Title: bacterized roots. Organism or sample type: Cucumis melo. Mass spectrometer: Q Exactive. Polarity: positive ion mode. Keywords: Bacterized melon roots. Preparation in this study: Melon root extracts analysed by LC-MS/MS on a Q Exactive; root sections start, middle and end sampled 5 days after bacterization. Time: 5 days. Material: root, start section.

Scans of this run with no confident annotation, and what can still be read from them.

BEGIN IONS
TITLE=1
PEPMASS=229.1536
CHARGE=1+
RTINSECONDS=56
116.0707 100 C5H10NO2+
86.0966 62 C5H12N+
229.1537 7 C11H21N2O3+ precursor
183.1137 3
84.0446 3
END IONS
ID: [M+H]+ of C11H20N2O3; a weak lead is H-Ile-Pro-OH, CCC(C)C(N)C(=O)N1CCCC1C(=O)O or something close to it. Class: Carboxylic acids and derivatives.
Possible structures for C11H20N2O3 [M+H]+ (probability): H-Ile-Pro-OH, CCC(C)C(N)C(=O)N1CCCC1C(=O)O, p=0.18 | Leucylproline, CC(C)CC(N)C(=O)N1CCCC1C(=O)O, p=0.14 | not listed, p=0.68

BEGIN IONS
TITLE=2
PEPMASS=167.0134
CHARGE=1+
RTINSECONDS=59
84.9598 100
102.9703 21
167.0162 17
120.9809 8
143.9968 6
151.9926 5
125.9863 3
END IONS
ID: Reads as inorganic or metal-containing ion.

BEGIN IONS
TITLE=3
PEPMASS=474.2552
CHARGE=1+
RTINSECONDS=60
135.1015 100 C6H15O3+
474.2566 40 C19H40NO12+ precursor
345.1305 18
163.0966 8 C7H15O4+
89.0597 8 C4H9O2+
97.0284 5 C5H5O2+
149.1136 4
261.8926 4
151.9415 4
85.0283 4
END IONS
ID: Best ion formula, uncertain: C19H40NO12+.

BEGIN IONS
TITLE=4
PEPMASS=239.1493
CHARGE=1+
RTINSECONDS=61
89.0598 100 C4H9O2+ (*CCOCCO)
133.0860 46 C6H13O3+ (*CCOCCOCCO)
239.1506 13 C10H23O6+ precursor
151.0966 4 C6H15O4+ (*OCCOCCOCCO)
177.1125 4 C8H17O4+ (*CCOCCOCCOCCO)
END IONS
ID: [M+H]+ of C10H22O6, probably pentaethylene glycol, OCCOCCOCCOCCOCCO. Class: Organooxygen compounds.
Possible structures for C10H22O6 [M+H]+ (probability): pentaethylene glycol, OCCOCCOCCOCCOCCO, p=0.90 | not listed, p=0.10

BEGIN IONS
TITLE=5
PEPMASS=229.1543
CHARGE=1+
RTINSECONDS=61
116.0706 100 C5H10NO2+
86.0966 53 C5H12N+
END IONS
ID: [M+H]+ of C11H20N2O3; a weak lead is H-Ile-Pro-OH, CCC(C)C(N)C(=O)N1CCCC1C(=O)O or something close to it.
Possible structures for C11H20N2O3 [M+H]+ (probability): H-Ile-Pro-OH, CCC(C)C(N)C(=O)N1CCCC1C(=O)O, p=0.28 | Leucylproline, CC(C)CC(N)C(=O)N1CCCC1C(=O)O, p=0.04 | not listed, p=0.68

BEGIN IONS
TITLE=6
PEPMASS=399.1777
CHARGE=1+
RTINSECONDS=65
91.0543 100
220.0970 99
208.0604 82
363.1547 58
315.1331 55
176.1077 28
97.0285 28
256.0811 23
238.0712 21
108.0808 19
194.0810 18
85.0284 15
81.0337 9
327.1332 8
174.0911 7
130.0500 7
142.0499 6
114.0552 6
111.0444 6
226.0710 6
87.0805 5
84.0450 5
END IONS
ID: Reads as metal adduct ion.

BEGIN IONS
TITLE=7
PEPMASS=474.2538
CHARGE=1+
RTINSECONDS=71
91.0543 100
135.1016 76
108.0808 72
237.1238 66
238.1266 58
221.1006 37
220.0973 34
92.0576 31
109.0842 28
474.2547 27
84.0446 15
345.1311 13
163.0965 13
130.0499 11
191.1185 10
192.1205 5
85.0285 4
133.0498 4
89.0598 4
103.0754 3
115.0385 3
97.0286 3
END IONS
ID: Low-mass fragments fit 135.1016 C6H15O3+, 130.0499 C5H8NO3+, 108.0808 C7H10N+, 91.0543 C7H7+, 84.0446 C4H6NO+.

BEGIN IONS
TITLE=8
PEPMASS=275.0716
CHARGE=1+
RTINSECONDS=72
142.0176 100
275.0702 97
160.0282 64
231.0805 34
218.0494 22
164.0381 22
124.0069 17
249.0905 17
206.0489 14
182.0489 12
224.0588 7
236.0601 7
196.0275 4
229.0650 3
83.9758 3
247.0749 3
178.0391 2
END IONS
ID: Probably not a sample metabolite as such: calcium adduct ion, CaC12H15N2O3+.

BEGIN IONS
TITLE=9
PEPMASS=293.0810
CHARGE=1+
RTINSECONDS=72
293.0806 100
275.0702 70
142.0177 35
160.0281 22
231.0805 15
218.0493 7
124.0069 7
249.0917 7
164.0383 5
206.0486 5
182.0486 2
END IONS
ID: Probably not a sample metabolite as such: calcium adduct ion, CaC12H17N2O4+.

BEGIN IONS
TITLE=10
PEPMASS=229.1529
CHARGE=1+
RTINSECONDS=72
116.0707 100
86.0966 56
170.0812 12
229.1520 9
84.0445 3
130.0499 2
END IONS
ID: Low-mass fragments fit 170.0812 C8H12NO3+, 116.0707 C5H10NO2+, 86.0966 C5H12N+.

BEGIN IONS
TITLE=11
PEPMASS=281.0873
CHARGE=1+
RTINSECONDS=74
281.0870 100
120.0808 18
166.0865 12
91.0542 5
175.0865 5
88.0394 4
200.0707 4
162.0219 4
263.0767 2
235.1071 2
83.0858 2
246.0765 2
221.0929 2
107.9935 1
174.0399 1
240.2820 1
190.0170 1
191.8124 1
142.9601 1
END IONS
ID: Precursor loses H2O to 263.0767. Low-mass fragments fit 174.0399 C6H8NO5+, 88.0394 C3H6NO2+. Formula candidates: C11H13N4O5+ (score 0.41, explains 66%).

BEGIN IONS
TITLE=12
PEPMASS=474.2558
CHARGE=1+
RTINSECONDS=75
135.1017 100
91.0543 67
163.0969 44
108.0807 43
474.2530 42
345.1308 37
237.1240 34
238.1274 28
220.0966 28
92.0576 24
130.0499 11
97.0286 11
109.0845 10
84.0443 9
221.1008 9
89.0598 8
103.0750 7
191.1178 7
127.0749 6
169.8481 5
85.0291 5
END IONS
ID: Low-mass fragments fit 163.0969 C7H15O4+, 135.1017 C6H15O3+, 130.0499 C5H8NO3+, 108.0807 C7H10N+, 97.0286 C5H5O2+, 91.0543 C7H7+, 89.0598 C4H9O2+, 84.0443 C4H6NO+.

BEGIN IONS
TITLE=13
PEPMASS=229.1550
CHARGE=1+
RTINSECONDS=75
116.0706 100 C5H10NO2+
86.0966 60 C5H12N+
170.0815 13 C8H12NO3+ loss of C3H9N
229.1546 8 C11H21N2O3+ precursor
84.0446 3
130.0498 3
END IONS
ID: [M+H]+ of C11H20N2O3; a weak lead is H-Ile-Pro-OH, CCC(C)C(N)C(=O)N1CCCC1C(=O)O or something close to it. Class: Carboxylic acids and derivatives.
Possible structures for C11H20N2O3 [M+H]+ (probability): H-Ile-Pro-OH, CCC(C)C(N)C(=O)N1CCCC1C(=O)O, p=0.18 | Leucylproline, CC(C)CC(N)C(=O)N1CCCC1C(=O)O, p=0.14 | not listed, p=0.68

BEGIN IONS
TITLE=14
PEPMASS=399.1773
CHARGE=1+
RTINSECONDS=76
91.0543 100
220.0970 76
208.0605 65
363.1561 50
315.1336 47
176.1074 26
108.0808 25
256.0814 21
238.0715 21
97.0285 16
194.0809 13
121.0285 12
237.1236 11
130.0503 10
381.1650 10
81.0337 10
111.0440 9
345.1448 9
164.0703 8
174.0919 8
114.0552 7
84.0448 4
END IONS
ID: Reads as metal adduct ion.

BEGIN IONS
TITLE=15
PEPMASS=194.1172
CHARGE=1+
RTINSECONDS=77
194.1174 100 C11H16NO2+ precursor
135.0441 54 C8H7O2+ loss of C3H9N
176.1184 27
107.0494 4 C7H7O+ loss of C4H9NO
END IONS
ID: Best ion formula, uncertain: C11H16NO2+.

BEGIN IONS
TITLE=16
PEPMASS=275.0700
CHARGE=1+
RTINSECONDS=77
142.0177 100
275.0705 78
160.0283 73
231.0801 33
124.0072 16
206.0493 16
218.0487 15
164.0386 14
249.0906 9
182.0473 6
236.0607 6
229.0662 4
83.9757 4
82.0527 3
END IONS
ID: Probably not a sample metabolite as such: calcium adduct ion, CaC12H15N2O3+.

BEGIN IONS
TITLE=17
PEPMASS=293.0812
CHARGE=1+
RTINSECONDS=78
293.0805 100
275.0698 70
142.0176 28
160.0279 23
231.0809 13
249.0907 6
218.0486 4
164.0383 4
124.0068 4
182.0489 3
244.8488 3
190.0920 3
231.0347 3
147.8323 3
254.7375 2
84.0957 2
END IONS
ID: Probably not a sample metabolite as such: calcium adduct ion, CaC12H17N2O4+.

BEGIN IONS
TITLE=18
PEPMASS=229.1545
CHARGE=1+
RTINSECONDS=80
116.0706 100 C5H10NO2+
86.0966 54 C5H12N+
170.0812 8 C8H12NO3+ loss of C3H9N
229.1539 5 C11H21N2O3+ precursor
END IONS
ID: [M+H]+ of C11H20N2O3; a weak lead is H-Ile-Pro-OH, CCC(C)C(N)C(=O)N1CCCC1C(=O)O or something close to it. Class: Carboxylic acids and derivatives.
Possible structures for C11H20N2O3 [M+H]+ (probability): H-Ile-Pro-OH, CCC(C)C(N)C(=O)N1CCCC1C(=O)O, p=0.18 | Leucylproline, CC(C)CC(N)C(=O)N1CCCC1C(=O)O, p=0.14 | not listed, p=0.68

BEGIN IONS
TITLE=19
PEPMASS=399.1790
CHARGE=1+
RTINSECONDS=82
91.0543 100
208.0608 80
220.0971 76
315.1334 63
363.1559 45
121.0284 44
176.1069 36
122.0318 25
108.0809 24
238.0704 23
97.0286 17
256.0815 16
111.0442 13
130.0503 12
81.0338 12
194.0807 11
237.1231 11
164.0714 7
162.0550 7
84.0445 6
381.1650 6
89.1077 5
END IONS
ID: Reads as metal adduct ion.

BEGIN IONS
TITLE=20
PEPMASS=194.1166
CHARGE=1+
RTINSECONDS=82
194.1172 100 C11H16NO2+ precursor
135.0442 58 C8H7O2+ loss of C3H9N
176.1186 54
107.0495 5 C7H7O+ loss of C4H9NO
END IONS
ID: Best ion formula, uncertain: C11H16NO2+.

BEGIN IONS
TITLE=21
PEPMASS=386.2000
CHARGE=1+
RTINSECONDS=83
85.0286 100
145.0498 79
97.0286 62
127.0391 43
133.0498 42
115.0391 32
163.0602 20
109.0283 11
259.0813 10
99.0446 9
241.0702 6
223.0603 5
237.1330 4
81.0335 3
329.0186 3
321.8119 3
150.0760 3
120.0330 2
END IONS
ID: Formula candidates: C19H32NO5S+ (score 0.71, explains 83%). The first would be C19H31NO5S as [M+H]+. Under C19H32NO5S+: assigned ions: 223.0603 C11H11O5+, 163.0602 C6H11O5+, 145.0498 C6H9O4+, 133.0498 C5H9O4+, 127.0391 C6H7O3+, 115.0391 C5H7O3+, 109.0283 C6H5O2+, 99.0446 C5H7O2+, 97.0286 C5H5O2+, 85.0286 C4H5O2+.

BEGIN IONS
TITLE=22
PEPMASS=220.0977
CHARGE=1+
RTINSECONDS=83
91.0544 100 C7H7+
220.0968 40 C12H14NO3+ precursor
END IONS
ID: Best ion formula, uncertain: C12H14NO3+. A better scan would help confirm this.
